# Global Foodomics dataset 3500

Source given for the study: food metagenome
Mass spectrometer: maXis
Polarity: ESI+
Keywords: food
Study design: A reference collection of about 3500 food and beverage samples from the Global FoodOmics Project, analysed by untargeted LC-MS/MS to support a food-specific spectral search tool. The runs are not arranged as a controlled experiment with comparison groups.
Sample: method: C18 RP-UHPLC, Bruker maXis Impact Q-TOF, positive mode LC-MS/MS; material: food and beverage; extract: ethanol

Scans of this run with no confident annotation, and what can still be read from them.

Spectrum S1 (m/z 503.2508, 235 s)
209.154 100 C13H21O2+
191.144 32 C13H19O+
137.096 24 C9H13O+
165.128 24 C11H17O+
151.114 13
210.157 11
216.125 9
127.040 9 C6H7O3+
133.101 8 C10H13+
193.157 6
121.101 5 C9H13+
149.096 5 C10H13O+
177.056 5 C10H9O3+
173.131 4
166.134 4
Call: Tentatively CC1=C(C=CC(C)OC2OC(COC3OCC(O)C(O)C3O)C(O)C(O)C2O)C(C)(C)CC(=O)C1 or a related isomer (C24H38O11, [M+H]+). Likely class: Fatty Acyls. (p = 0.50).
Structure candidates for C24H38O11 [M+H]+, most likely first: CC1=C(C=CC(C)OC2OC(COC3OCC(O)C(O)C3O)C(O)C(O)C2O)C(C)(C)CC(=O)C1 (25%) | CC1=CC(=O)CC(C)(C)C1C=CC(C)OC1OC(COC2OC(CO)C(O)C2O)C(O)C(O)C1O (7%) | CC1=C(C=CC(C)OC2OC(CO)C(O)C(O)C2OC2OCC(O)(CO)C2O)C(C)(C)CC(=O)C1 (5%) | 3-Oxo-alpha-ionol 9-[apiosyl-(1->6)-glucoside], CC1=CC(=O)CC(C)(C)C1C=CC(C)OC1OC(COC2OCC(O)(CO)C2O)C(O)C(O)C1O (3%) | not listed (60%)

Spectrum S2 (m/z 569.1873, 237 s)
275.091 100 C15H15O5+
107.050 76 C7H7O+
169.050 36 C8H9O4+
276.094 18
149.059 9 C9H9O2+
108.052 8
127.038 5 C6H7O3+
97.030 4
170.052 4
317.102 4
353.103 4
341.102 3
Call: C26H33O14+; most likely C26H32O14 as [M+H]+. No structure assigned. Likely class: Flavonoids. (p = 1.00).
Structure candidates for C26H32O14 [M+H]+, most likely first: O=C(CCc1ccc(O)cc1)c1c(O)cc(O)cc1OC1OC(COC2OCC(O)C(O)C2O)C(O)C(O)C1O (30%) | Phloretin xylosyl-galactoside, O=C(CCc1ccc(O)cc1)c1c(O)cc(O)cc1OC1OC(CO)C(O)C(O)C1OC1OC(CO)C(O)C1O (4%) | not listed (66%)

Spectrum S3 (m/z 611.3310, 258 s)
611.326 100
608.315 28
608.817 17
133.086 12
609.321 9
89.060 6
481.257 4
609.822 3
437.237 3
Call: By mass alone: 133.086 C6H13O3+, 89.060 C4H9O2+. Commonly read as 133.086 (polyethylene glycol unit), 89.060 (polyethylene glycol unit), though other structures fit.

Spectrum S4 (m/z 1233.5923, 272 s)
307.103 100 C12H19O9+
453.337 96 C30H45O3+
163.060 57 C6H11O5+
435.326 50 C30H43O2+
289.092 48 C12H17O8+
145.050 37 C6H9O4+
454.341 30
469.156 24 C18H29O14+
585.379 19
271.082 18 C12H15O7+
308.106 14
436.328 13
127.040 11 C6H7O3+
586.383 7
403.123 7
471.352 7
433.135 7 C18H25O12+
451.144 6 C18H27O13+
455.343 6
747.436 6
290.094 5
470.157 5
164.062 4
439.147 4
259.082 3
Call: Tentative composition C59H93O27+. (p = 0.60)

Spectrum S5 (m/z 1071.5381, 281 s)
453.336 100 C30H45O3+
585.380 66
307.103 65 C12H19O9+
435.327 59 C30H43O2+
163.060 52 C6H11O5+
145.050 47 C6H9O4+
454.339 30
289.093 29 C12H17O8+
586.381 25
127.040 21 C6H7O3+
436.330 21
271.082 17 C12H15O7+
308.106 9
469.155 8 C18H29O14+
455.342 6
471.351 6
587.378 5
103.040 5 C4H7O3+
146.052 4
187.060 4
205.070 4
164.064 3
290.093 3
Call: Tentative composition C53H83O22+. (p = 0.87)

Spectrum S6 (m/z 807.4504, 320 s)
453.337 100 C30H45O3+
435.326 73 C30H43O2+
454.342 33
436.330 25
205.072 17
585.385 10 C28H57O12+
789.440 8
471.346 7
437.329 5
455.344 4
586.387 4
145.053 4
185.133 3
275.196 3
Call: Tentative composition C43H67O14+. (p = 0.50)

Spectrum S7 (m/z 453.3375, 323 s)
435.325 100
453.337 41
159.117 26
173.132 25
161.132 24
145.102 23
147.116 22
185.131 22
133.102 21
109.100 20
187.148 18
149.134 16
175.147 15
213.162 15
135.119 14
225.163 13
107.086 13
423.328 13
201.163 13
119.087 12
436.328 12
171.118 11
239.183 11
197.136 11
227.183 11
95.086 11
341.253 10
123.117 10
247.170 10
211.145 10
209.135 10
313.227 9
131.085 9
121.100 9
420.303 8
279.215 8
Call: Composition C30H45O3+; not identified further.

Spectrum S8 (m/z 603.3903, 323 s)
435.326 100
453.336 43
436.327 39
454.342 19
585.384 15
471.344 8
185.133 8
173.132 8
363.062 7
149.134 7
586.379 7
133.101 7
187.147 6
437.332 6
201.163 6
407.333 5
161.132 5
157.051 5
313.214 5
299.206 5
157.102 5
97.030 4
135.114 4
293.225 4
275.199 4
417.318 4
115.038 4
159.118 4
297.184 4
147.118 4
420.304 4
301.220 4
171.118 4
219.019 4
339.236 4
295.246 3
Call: By mass alone: 157.051 C8H5N4+, 133.101 C10H13+.

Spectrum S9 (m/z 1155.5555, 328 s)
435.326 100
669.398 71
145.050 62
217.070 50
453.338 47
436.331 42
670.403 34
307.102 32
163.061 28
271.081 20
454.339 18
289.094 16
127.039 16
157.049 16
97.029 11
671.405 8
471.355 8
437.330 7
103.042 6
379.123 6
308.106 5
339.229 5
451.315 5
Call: By mass alone: 163.061 C6H11O5+, 145.050 C6H9O4+, 127.039 C6H7O3+. Commonly read as 163.061 (hexose oxonium), though other structures fit.

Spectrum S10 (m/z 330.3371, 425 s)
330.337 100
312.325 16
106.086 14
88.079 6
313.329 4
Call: Composition C20H44NO2+; not identified further.

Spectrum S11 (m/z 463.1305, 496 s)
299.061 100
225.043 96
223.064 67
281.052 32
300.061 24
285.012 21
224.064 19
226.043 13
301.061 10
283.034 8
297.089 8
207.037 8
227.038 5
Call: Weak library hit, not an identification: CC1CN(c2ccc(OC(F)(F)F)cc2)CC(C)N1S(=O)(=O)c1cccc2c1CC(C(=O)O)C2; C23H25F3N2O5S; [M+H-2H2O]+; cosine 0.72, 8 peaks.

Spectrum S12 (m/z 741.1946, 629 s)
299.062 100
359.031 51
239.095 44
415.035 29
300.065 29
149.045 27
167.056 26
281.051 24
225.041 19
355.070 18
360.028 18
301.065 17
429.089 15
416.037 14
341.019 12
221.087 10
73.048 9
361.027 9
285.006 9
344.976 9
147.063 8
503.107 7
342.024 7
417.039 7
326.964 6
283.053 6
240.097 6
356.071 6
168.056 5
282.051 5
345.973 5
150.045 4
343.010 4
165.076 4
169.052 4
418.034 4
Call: By mass alone: 167.056 C6H7N4O2+, 149.045 C5H9O5+.

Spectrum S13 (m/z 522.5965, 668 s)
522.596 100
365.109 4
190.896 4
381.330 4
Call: Tentative composition C36H76N+. This scan alone may not settle the call.

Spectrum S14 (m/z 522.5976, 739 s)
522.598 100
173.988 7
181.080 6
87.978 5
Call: Tentative composition C36H76N+.

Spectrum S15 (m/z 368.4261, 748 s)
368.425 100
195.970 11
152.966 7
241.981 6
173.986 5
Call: Tentative composition C25H54N+.
